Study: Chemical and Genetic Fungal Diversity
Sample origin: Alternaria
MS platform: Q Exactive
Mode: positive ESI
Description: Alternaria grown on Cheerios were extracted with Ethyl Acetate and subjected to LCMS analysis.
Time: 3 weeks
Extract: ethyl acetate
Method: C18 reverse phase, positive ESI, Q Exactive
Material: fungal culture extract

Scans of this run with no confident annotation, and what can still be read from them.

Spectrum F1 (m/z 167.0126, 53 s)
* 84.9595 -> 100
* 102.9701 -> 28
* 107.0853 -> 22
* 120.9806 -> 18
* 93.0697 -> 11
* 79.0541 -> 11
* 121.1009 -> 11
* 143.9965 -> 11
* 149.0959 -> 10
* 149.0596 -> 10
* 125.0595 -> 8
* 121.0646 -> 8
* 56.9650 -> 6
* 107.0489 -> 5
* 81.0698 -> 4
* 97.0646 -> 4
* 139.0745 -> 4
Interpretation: Likely calcium adduct ion: CaC5H7N2O2+. This scan alone may not settle the call.

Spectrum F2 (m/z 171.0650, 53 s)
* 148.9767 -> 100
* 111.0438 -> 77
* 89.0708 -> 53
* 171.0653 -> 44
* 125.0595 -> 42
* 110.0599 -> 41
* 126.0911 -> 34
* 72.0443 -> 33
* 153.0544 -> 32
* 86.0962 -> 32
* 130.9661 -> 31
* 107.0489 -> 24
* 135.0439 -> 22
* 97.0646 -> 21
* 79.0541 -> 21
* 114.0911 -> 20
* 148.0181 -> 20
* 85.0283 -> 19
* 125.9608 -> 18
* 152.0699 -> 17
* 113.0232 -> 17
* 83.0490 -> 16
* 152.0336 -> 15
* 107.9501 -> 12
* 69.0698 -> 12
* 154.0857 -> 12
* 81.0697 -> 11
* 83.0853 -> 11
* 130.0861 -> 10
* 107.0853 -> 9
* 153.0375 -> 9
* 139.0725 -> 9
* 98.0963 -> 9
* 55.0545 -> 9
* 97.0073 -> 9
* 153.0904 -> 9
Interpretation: Precursor loses H2O to 153.0544, CH2O2 to 125.0595, C2H4O2 to 111.0438, CH2O2 + H2O to 107.0489. Low-mass fragments fit 153.0544 C8H9O3+, 125.0595 C7H9O2+, 113.0232 C5H5O3+, 111.0438 C6H7O2+, 110.0599 C6H8NO+, 107.0489 C7H7O+, 97.0646 C6H9O+, 89.0708 C3H9N2O+, 85.0283 C4H5O2+, 83.0853 C6H11+, 83.0490 C5H7O+, 81.0697 C6H9+, 79.0541 C6H7+, 69.0698 C5H9+, 55.0545 C4H7+.

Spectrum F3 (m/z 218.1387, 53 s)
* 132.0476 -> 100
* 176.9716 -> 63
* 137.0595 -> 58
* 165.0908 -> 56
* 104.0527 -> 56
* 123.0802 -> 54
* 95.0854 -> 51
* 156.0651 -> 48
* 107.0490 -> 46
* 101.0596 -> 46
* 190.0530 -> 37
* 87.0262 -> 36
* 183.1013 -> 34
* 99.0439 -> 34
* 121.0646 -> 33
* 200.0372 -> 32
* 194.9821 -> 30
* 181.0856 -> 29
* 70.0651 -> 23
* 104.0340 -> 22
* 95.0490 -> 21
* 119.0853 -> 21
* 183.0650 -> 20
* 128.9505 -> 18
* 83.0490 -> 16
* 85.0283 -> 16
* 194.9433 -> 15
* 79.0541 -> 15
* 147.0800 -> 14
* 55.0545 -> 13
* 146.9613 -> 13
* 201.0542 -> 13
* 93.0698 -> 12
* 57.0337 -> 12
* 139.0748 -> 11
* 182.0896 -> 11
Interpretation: Ion formula probably C10H20NO4+.
Fragment ions: 55.0545: C4H7+; 57.0337: C3H5O+; 79.0541: C6H7+; 83.0490: C5H7O+; 85.0283: C4H5O2+; 93.0698: C7H9+; 95.0490: C6H7O+; 95.0854: C7H11+; 99.0439: C5H7O2+; 101.0596: C5H9O2+; 107.0490: C7H7O+; 119.0853: C9H11+ (loss of CH9NO4); 121.0646: C8H9O+ (loss of C2H11NO3); 123.0802: C8H11O+ (loss of C2H9NO3); 137.0595: C8H9O2+ (loss of C2H11NO2); 139.0748: C8H11O2+ (loss of C2H9NO2); 147.0800: C10H11O+ (loss of H9NO3); 156.0651: C7H10NO3+ (loss of C3H10O); 165.0908: C10H13O2+ (loss of 2 H2O + NH3); 183.1013: C10H15O3+ (loss of H2O + NH3)

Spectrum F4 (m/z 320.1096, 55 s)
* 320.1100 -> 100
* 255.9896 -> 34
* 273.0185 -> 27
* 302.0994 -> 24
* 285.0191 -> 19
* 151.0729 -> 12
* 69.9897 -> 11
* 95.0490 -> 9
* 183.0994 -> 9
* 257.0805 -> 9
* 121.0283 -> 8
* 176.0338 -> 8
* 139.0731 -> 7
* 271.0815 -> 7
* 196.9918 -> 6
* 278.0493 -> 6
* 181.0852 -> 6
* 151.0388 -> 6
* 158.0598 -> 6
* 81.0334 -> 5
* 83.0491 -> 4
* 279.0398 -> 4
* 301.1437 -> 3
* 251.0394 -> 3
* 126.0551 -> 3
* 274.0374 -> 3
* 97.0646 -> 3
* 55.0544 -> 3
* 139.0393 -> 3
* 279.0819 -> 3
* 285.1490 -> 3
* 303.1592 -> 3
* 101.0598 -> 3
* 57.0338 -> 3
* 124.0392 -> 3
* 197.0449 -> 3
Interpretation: Likely formula C14H19NO6 ([M+Na]+, ion C14H19NNaO6+).
Fragment ions: 55.0544: C4H7+; 57.0338: C3H5O+; 81.0334: C5H5O+; 83.0491: C5H7O+; 95.0490: C6H7O+; 97.0646: C6H9O+; 101.0598: C5H9O2+; 121.0283: C7H5O2+; 124.0392: C6H6NO2+; 126.0551: C6H8NO2+; 139.0393: C7H7O3+; 139.0731: C6H12NaO2+; 151.0388: C8H7O3+; 151.0729: C7H12NaO2+; 158.0598: C10H8NO+; 176.0338: C9H6NO3+; 181.0852: C10H13O3+; 183.0994: C8H16NaO3+; 196.9918: C5H4NNaO6+•; 197.0449: C9H9O5+; 251.0394: C9H10NNaO6+•; 302.0994: C14H17NNaO5+ (loss of H2O); 320.1100: C14H19NNaO6+ precursor

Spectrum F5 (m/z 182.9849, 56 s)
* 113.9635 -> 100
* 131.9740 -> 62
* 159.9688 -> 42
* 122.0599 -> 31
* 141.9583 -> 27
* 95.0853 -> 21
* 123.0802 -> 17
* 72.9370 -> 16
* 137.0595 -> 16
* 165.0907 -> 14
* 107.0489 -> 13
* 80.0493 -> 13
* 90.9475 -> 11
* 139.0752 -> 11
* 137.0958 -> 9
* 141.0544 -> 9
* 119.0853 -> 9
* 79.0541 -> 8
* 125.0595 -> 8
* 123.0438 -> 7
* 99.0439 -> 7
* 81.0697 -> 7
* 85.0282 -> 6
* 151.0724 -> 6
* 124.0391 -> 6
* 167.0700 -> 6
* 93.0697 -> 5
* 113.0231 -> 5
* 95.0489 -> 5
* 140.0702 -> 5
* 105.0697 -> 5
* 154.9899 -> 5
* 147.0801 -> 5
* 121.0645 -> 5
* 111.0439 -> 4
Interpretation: Likely iron adduct ion: FeC5H7N2O2+. This scan alone may not settle the call.

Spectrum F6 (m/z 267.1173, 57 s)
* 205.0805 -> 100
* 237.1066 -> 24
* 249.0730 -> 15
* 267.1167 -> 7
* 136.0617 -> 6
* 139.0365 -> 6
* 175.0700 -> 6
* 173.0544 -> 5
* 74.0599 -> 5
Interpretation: Likely formula C8H16N6O3 ([M+Na]+, ion C8H16N6NaO3+).
Ranked candidates for C8H16N6O3 [M+Na]+: COCN(COC)c1nc(N)nc(NCO)n1: 47%; COCNc1nc(NCO)nc(NCOC)n1: 10%; COCNc1nc(N)nc(N(CO)COC)n1: 5%; none of these: 38%
Fragment ions: 74.0599: C3H8NO+; 136.0617: C5H6N5+; 205.0805: C6H10N6NaO+ (loss of C2H6O2); 237.1066: C7H14N6NaO2+ (loss of CH2O); 267.1167: C8H16N6NaO3+ precursor

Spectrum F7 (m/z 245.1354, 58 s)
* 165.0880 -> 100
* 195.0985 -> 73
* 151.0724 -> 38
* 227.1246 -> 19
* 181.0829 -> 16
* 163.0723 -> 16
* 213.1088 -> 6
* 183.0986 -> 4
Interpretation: Ion formula probably C8H17N6O3+.
Ranked candidates for C8H16N6O3 [M+H]+: COCNc1nc(NCO)nc(NCOC)n1: 30%; COCN(COC)c1nc(N)nc(NCO)n1: 18%; none of these: 52%
Fragment ions: 163.0723: C6H7N6+ (loss of C2H10O3); 165.0880: C6H9N6+ (loss of C2H8O3); 181.0829: C6H9N6O+ (loss of C2H8O2); 183.0986: C6H11N6O+ (loss of C2H6O2); 195.0985: C7H11N6O+ (loss of CH6O2); 213.1088: C7H13N6O2+ (loss of CH4O); 227.1246: C8H15N6O2+ (loss of H2O)

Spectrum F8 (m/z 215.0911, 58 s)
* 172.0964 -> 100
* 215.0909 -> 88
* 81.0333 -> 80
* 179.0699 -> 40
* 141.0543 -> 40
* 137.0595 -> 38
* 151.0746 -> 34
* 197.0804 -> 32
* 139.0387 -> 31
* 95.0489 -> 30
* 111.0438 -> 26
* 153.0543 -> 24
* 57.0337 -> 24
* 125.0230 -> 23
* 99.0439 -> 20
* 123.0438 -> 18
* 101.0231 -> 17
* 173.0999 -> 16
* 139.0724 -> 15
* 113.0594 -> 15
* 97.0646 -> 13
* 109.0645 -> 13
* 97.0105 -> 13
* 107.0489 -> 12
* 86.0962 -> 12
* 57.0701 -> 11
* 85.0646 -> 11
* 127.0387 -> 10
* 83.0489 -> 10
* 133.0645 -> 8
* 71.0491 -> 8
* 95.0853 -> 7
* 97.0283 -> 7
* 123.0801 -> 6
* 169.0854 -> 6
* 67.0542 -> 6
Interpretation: Precursor loses H2O to 197.0804, 2 H2O to 179.0699, CH2O2 + H2O to 151.0746, C5H8O4 to 83.0489. Low-mass fragments fit 153.0543 C8H9O3+, 141.0543 C7H9O3+, 139.0387 C7H7O3+, 127.0387 C6H7O3+, 125.0230 C6H5O3+, 123.0801 C8H11O+, 123.0438 C7H7O2+, 113.0594 C6H9O2+, 111.0438 C6H7O2+, 109.0645 C7H9O+, 107.0489 C7H7O+, 101.0231 C4H5O3+, 99.0439 C5H7O2+, 97.0646 C6H9O+, 97.0283 C5H5O2+, 95.0853 C7H11+, 95.0489 C6H7O+, 85.0646 C5H9O+, 83.0489 C5H7O+, 81.0333 C5H5O+, 71.0491 C4H7O+, 67.0542 C5H7+, 57.0701 C4H9+, 57.0337 C3H5O+.
